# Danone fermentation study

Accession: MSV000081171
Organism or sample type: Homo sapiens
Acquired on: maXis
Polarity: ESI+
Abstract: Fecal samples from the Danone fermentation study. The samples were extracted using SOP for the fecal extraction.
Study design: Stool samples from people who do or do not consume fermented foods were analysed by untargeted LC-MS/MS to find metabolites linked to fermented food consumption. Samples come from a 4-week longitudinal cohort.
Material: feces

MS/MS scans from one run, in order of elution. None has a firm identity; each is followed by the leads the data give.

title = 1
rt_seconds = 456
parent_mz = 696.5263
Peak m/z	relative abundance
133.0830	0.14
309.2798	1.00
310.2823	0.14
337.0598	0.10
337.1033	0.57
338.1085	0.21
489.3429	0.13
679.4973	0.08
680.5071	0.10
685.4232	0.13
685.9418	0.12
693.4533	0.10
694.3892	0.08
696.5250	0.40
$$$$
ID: Tentative composition C36H74NO11+. A better scan would help confirm this.

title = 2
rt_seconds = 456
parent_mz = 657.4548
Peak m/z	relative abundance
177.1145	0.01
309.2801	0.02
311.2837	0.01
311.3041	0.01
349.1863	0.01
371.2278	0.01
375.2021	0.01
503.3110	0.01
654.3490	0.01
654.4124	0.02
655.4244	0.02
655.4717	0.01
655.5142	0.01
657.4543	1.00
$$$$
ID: The ion is C34H66NaO10+. Another ion of the same compound would help confirm this.

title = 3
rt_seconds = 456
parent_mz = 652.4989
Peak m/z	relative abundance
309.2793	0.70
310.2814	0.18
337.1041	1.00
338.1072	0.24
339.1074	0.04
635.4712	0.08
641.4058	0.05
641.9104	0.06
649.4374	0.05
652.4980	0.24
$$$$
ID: The ion is C34H70NO10+.

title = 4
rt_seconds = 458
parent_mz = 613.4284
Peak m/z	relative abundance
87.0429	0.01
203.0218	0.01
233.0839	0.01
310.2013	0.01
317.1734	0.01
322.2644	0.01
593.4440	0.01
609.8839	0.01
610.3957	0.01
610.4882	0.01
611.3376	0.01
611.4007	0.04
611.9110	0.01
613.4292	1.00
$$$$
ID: The ion is C32H62NaO9+. Another ion of the same compound would help confirm this.

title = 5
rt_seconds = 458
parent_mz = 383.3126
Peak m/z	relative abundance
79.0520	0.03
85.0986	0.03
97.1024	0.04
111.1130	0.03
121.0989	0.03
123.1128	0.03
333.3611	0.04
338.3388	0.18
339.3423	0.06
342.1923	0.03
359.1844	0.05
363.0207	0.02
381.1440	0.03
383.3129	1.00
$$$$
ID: Formula: undetermined. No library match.

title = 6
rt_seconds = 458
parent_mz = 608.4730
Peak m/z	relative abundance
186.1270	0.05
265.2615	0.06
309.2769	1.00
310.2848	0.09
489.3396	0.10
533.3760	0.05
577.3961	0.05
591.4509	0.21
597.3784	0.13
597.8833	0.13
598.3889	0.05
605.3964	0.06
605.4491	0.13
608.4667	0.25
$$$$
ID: C32H66NO9+; most likely C32H62O9 as [M+NH4]+. No structure assigned. A better scan would help confirm this.
Peaks: 186.1270 C13H16N+; 309.2769 C20H37O2+; 608.4667 precursor
Chance of each structure for C32H62O9 [M+NH4]+: CCCCCCCCC=CCCCCCCCC(=O)OCCOCCOCCOCCOCCOCCOCCO (in silico), p=0.15; none of these, p=0.85

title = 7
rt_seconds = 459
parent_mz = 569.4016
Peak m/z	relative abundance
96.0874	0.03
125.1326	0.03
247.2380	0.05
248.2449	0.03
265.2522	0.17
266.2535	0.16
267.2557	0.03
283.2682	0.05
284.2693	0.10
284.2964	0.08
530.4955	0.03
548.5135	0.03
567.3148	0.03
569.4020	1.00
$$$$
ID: The ion is C30H58NaO8+. Another ion of the same compound would help confirm this.

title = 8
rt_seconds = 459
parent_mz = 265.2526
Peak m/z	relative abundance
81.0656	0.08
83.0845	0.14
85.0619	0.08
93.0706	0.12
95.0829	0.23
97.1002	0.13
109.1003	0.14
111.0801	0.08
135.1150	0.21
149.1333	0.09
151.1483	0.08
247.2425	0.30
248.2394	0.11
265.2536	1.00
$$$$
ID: Small ions: 111.0801 C7H11O+, 109.1003 C8H13+, 97.1002 C7H13+, 83.0845 C6H11+. Formula: undetermined. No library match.

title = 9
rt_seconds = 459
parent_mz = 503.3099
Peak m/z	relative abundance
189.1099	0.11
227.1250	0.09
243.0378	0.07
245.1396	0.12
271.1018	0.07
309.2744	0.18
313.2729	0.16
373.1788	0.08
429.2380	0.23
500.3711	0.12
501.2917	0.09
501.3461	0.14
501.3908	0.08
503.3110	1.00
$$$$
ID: Formula: undetermined. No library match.

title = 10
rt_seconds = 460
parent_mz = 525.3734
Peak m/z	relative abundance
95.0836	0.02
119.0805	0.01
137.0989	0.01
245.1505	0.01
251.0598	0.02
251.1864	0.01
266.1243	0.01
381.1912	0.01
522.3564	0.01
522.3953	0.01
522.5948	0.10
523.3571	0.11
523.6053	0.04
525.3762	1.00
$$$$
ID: Tentative composition C28H54NaO7+. A better scan would help confirm this.

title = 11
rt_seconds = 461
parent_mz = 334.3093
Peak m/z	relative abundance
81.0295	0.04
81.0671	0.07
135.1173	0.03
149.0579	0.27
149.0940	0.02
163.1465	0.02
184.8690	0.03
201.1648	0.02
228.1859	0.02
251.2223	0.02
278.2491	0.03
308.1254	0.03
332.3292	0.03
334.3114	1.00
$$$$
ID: Small ions: 163.1465 C12H19+. Formula: undetermined. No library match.

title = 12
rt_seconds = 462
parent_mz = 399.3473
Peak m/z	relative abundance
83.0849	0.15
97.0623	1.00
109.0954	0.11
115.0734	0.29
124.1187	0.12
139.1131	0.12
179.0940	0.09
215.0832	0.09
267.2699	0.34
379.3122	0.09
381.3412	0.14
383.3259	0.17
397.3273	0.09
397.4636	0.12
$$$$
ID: Tentative composition C24H47O4+. Some main peaks are unassigned, so the spectrum may be mixed.

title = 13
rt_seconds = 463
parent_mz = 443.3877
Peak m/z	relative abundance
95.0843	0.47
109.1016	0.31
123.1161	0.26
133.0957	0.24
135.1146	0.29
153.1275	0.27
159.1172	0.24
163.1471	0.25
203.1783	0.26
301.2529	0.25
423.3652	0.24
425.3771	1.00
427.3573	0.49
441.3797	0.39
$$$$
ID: The ion is C30H51O2+.

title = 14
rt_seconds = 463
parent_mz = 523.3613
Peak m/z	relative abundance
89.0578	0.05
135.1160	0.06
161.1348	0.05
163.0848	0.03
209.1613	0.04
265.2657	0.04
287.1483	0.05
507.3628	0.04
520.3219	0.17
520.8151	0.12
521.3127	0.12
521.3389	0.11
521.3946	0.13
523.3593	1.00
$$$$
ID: Tentative composition C30H51O7+.

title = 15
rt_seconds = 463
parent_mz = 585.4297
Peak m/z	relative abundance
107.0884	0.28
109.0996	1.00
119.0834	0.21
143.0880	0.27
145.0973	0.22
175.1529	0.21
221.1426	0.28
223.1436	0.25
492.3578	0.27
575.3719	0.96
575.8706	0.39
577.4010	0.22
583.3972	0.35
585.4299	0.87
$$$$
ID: The ion is C40H57O3+. A better scan would help confirm this. Some main peaks are unassigned, so the spectrum may be mixed.

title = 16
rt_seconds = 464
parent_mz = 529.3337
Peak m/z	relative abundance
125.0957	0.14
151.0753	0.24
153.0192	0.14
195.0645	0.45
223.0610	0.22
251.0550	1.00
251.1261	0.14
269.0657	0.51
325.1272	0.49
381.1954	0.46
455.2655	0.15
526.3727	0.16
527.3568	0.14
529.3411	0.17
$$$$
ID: Small ions: 151.0753 C9H11O2+, 125.0957 C8H13O+. Formula: undetermined. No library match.

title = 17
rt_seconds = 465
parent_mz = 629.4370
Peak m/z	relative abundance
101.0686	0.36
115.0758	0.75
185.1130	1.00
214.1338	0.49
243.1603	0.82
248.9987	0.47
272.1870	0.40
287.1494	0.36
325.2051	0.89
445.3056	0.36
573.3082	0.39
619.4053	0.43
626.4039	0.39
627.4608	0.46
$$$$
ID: Formula: undetermined. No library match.

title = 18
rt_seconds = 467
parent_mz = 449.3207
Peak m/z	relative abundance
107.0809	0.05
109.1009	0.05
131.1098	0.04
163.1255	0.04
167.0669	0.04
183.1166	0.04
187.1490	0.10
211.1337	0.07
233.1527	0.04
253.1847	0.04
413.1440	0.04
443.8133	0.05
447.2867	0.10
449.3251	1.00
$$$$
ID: Small ions: 109.1009 C8H13+, 107.0809 C3H11N2O2+. Formula: undetermined. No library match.

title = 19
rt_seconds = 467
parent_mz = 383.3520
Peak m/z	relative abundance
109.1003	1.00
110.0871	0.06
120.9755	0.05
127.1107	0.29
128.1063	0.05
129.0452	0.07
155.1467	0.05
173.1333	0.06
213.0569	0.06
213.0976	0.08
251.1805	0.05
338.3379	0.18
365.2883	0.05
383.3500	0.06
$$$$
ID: The ion is C24H47O3+. A better scan would help confirm this.
Peaks: 109.1003 C8H13+; 127.1107 C8H15O+; 383.3500 precursor

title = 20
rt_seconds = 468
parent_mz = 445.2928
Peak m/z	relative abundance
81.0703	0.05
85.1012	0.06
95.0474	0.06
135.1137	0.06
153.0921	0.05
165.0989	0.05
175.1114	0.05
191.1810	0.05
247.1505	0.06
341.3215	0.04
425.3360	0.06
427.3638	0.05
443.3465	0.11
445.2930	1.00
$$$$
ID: Tentative composition C25H42NaO5+. Another ion of the same compound would help confirm this.

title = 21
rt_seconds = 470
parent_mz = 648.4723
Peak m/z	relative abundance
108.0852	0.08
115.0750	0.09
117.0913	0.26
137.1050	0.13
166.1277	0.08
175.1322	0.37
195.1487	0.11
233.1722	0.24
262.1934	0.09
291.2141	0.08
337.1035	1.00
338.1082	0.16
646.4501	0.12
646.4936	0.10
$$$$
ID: Small ions: 117.0913 C6H13O2+, 115.0750 C6H11O2+. Formula: undetermined. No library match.

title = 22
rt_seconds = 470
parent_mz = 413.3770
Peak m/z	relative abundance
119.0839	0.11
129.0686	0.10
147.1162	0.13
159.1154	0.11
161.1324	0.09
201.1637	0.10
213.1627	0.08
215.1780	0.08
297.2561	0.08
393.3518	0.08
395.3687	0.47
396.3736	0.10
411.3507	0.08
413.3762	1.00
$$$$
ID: The ion is C29H49O+.

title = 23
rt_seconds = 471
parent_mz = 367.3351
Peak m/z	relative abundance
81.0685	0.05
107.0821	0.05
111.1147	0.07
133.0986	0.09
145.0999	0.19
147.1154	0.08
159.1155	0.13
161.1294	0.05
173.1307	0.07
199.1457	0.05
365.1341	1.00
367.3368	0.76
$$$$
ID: Small ions: 173.1307 C13H17+, 159.1155 C12H15+, 147.1154 C11H15+, 145.0999 C11H13+. Formula: undetermined. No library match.

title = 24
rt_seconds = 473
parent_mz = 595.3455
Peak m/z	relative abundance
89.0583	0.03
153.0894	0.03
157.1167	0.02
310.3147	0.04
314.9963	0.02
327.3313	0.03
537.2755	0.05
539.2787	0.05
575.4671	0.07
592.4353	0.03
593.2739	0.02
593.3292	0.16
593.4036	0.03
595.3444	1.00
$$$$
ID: Tentative composition C30H52NaO10+. Another ion of the same compound would help confirm this.

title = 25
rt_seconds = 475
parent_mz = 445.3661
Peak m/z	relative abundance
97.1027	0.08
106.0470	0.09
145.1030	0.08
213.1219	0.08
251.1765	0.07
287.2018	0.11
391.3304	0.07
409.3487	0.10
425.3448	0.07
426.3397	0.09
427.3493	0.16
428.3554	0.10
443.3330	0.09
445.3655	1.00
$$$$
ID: Tentative composition C29H49O3+.

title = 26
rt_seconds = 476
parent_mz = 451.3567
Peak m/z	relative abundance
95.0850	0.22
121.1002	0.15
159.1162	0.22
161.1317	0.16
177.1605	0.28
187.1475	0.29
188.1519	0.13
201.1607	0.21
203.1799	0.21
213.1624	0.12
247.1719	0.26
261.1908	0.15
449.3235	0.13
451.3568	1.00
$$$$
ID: The ion is C31H47O2+.

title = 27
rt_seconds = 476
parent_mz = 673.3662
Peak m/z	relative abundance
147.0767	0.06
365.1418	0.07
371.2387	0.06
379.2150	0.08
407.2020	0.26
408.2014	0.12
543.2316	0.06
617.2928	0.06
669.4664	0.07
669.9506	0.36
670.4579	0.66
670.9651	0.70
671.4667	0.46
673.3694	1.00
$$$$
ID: Tentative composition C39H54NaO8+. Another ion of the same compound would help confirm this. Some main peaks are unassigned, so the spectrum may be mixed.

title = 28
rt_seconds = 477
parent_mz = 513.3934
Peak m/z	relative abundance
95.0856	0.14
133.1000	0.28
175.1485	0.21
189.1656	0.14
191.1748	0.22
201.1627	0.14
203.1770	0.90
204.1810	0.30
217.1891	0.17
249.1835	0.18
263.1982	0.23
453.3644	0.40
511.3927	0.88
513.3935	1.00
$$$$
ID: The ion is C33H53O4+.

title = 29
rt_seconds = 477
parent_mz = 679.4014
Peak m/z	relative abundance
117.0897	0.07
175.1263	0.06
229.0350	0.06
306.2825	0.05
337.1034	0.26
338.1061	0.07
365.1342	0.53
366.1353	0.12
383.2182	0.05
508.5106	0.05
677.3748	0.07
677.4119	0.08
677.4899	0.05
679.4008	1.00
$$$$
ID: Tentative composition C37H59O11+. A better scan would help confirm this.
